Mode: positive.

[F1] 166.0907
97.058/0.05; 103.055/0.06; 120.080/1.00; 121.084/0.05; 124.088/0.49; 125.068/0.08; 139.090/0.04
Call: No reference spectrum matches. No confident formula. It comes off at 11.7 min.

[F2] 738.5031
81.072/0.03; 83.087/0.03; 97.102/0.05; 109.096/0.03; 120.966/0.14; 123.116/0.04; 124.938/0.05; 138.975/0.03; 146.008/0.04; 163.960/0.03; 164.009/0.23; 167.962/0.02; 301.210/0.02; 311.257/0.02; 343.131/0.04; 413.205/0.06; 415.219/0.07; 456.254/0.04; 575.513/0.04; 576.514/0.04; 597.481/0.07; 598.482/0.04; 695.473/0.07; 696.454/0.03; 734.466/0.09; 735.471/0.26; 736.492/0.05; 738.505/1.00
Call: Ion formula C39H74NNaO8P+; adduct and structure open. A better scan would help confirm this. It comes off at 11.8 min.

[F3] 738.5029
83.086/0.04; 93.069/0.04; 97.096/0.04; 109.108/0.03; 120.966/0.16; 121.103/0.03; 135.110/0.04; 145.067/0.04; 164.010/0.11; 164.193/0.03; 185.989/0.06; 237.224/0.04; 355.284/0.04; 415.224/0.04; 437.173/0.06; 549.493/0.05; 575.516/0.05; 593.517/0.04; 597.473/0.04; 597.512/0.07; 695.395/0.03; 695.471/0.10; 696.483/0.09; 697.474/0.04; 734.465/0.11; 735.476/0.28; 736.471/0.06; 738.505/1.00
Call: Ion formula C39H74NNaO8P+; adduct and structure open. A better scan would help confirm this. It comes off at 11.8 min.

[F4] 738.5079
83.086/0.07 C6H11+; 95.080/0.02; 97.099/0.04; 117.089/0.02; 118.089/0.03; 120.966/0.10; 121.103/0.02; 123.116/0.03 C9H15+; 124.936/0.04; 142.947/0.04; 164.009/0.30 C2H8NNaO4P+; 167.979/0.03; 219.218/0.03; 221.218/0.03; 265.261/0.03; 413.207/0.05; 414.217/0.04; 575.504/0.03; 597.475/0.08; 598.496/0.04; 615.493/0.03 C37H68NaO5+; 695.474/0.11; 696.469/0.05; 734.471/0.05; 735.480/0.14; 736.484/0.05; 736.725/0.03; 738.506/1.00 C39H74NNaO8P+ precursor
Call: Likely the lipid PE 34:2 (C39H74NO8P, [M+Na]+). It comes off at 11.8 min.

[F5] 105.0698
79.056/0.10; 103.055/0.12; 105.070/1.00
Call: Ion formula C8H9+; adduct and structure open. It comes off at 12.1 min.

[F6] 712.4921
164.009/0.05 C2H8NNaO4P+; 280.266/0.04; 575.504/1.00; 576.507/0.20; 712.487/0.21 C37H72NNaO8P+ precursor
Call: Best ion formula, uncertain: C37H72NNaO8P+. The call may need more than this one scan. It comes off at 12.1 min.

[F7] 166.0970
83.062/0.10; 107.064/0.05; 120.081/0.17; 122.059/0.07 C7H8NO+ (CH4N2 lost); 122.083/0.09; 124.087/1.00 C6H10N3+ (C2H2O lost); 133.086/0.07; 134.078/0.06; 139.128/0.11; 148.085/0.05; 149.064/0.05; 166.098/0.79 C8H12N3O+ precursor
Call: Likely formula C8H11N3O ([M+H]+, ion C8H12N3O+). It comes off at 12.2 min.

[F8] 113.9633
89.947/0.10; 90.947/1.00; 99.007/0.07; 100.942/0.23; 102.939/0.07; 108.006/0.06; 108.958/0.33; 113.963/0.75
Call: Likely inorganic or metal-containing ion. It comes off at 12.2 min.

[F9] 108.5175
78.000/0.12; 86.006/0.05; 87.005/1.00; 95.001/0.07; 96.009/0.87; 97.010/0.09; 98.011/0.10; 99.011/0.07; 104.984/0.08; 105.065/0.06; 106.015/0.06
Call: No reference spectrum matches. No confident formula. It comes off at 12.2 min.

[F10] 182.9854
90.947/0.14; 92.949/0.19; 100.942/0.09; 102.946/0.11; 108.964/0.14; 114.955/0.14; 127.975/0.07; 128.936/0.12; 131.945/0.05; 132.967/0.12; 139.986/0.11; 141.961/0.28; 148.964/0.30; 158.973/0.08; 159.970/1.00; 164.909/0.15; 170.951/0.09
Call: Likely inorganic or metal-containing ion. A better scan would help confirm this. It comes off at 12.2 min.

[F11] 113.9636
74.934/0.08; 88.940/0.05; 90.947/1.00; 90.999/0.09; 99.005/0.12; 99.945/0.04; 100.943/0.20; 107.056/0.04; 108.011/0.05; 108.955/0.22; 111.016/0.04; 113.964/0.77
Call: Likely inorganic or metal-containing ion. It comes off at 12.3 min.

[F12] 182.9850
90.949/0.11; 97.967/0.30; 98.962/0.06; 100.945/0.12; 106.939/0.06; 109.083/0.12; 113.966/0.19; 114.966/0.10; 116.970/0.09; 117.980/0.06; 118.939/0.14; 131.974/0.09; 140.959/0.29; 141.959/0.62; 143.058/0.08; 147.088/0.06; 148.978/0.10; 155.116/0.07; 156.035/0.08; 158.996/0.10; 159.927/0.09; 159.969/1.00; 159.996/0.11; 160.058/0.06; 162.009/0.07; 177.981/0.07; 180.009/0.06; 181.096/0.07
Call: Likely inorganic or metal-containing ion. A better scan would help confirm this. It comes off at 12.4 min.

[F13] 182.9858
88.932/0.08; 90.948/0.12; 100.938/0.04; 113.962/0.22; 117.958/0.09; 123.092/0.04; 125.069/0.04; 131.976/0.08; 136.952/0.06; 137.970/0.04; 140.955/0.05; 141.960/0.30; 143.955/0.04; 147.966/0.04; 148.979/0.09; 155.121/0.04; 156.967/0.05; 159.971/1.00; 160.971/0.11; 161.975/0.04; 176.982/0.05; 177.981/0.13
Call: Likely inorganic or metal-containing ion. It comes off at 12.4 min.

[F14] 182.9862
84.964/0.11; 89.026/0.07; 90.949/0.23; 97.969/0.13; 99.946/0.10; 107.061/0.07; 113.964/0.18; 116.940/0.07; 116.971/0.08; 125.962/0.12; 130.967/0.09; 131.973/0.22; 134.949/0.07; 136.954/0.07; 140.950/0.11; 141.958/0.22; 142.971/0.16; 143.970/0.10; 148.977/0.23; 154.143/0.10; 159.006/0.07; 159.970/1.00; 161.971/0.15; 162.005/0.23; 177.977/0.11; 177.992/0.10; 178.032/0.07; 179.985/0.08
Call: Likely inorganic or metal-containing ion. A better scan would help confirm this. It comes off at 12.4 min.

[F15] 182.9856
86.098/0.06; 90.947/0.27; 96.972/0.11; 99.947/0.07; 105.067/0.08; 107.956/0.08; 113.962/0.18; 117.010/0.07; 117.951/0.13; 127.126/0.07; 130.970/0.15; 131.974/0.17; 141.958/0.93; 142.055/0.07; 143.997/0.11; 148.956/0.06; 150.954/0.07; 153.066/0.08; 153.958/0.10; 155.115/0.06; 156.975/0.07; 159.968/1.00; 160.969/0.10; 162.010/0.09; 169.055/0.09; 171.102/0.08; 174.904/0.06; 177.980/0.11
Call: Likely inorganic or metal-containing ion. A better scan would help confirm this. It comes off at 12.4 min.

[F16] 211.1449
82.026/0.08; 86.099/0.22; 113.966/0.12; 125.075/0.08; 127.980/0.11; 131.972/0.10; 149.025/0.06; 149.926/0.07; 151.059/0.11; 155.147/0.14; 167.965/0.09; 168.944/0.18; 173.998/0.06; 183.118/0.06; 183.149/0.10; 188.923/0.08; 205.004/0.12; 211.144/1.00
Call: Ion formula C11H19N2O2+; adduct and structure open. A better scan would help confirm this. Some main peaks are unassigned, so the spectrum may be mixed. It comes off at 12.4 min.

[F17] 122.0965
88.024/0.04; 90.949/0.07; 99.948/0.08; 105.070/1.00 C8H9+ (NH3 lost); 106.073/0.05; 113.964/0.11; 122.096/0.18 C8H12N+ precursor
Call: Ion formula C8H12N+; adduct and structure open. Likely class: Benzene and substituted derivatives. A better scan would help confirm this. It comes off at 12.4 min.

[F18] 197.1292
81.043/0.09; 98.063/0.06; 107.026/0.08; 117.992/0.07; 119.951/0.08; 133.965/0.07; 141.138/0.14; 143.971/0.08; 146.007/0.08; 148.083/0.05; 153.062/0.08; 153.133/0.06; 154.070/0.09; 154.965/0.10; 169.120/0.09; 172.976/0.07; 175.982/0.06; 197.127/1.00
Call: Best ion formula, uncertain: C10H17N2O2+. It comes off at 12.4 min.

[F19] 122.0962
99.947/0.09; 105.069/1.00 C8H9+ (NH3 lost); 106.073/0.05; 113.963/0.16; 122.095/0.28 C8H12N+ precursor
Call: Ion formula C8H12N+; adduct and structure open. Likely class: Benzene and substituted derivatives. A better scan would help confirm this. It comes off at 12.5 min.

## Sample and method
Source: Escherichia coli
Instrument: maXis 4G
Preparation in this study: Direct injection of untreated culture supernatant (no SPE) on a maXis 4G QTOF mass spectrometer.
Method: direct injection, maXis 4G
Setting: American Gut bloom isolates
Extract: untreated, no SPE
Material: culture supernatant
Study: AMG Bloom Attack untreated supernatant
